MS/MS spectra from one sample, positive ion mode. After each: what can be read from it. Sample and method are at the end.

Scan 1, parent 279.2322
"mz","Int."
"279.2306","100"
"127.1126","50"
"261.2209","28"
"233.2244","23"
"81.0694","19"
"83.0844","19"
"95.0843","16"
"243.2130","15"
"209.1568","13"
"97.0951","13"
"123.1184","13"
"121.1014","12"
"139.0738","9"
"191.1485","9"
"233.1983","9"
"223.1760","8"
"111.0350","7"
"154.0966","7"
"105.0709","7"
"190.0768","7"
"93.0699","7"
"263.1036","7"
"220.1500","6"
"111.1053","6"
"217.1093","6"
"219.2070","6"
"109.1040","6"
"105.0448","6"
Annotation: The ion is C18H31O2+. This scan alone may not settle the call. Retention 288 s.

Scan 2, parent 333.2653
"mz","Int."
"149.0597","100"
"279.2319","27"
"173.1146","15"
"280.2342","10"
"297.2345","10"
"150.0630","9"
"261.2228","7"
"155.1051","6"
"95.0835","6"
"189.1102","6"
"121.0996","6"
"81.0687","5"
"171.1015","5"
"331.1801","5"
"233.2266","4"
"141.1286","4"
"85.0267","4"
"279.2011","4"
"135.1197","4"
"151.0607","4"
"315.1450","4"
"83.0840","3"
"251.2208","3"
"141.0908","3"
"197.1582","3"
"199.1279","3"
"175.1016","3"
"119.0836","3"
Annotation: Ion C18H37O5+, likely [M+H]+ of C18H36O5; structure open. Retention 287 s.

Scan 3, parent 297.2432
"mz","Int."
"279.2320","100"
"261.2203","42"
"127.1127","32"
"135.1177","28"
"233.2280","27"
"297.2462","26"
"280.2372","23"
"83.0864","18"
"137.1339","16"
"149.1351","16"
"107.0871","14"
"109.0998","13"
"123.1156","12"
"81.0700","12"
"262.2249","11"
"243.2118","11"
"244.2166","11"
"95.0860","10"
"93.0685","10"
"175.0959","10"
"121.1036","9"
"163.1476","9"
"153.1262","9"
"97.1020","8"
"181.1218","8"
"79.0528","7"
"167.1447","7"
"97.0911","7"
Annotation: The ion is C18H33O3+. This scan alone may not settle the call. (p = 0.96). Retention 288 s.
Peak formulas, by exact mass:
81.0700: C6H9+
83.0864: C6H11+
95.0860: C7H11+
97.1020: C7H13+
135.1177: C10H15+
153.1262: C10H17O+
163.1476: C12H19+
181.1218: C11H17O2+
243.2118: C18H27+ (loss of 3 H2O)
261.2203: C18H29O+ (loss of 2 H2O)
279.2320: C18H31O2+ (loss of H2O)

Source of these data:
Sample origin: Homo sapiens
Acquired on: maXis
Study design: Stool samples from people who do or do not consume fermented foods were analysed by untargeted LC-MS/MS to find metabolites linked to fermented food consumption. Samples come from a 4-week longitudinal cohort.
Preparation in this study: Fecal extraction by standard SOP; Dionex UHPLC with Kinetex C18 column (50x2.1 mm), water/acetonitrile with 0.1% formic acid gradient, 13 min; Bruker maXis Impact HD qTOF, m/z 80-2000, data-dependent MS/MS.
Material: feces
Study: Danone fermentation study
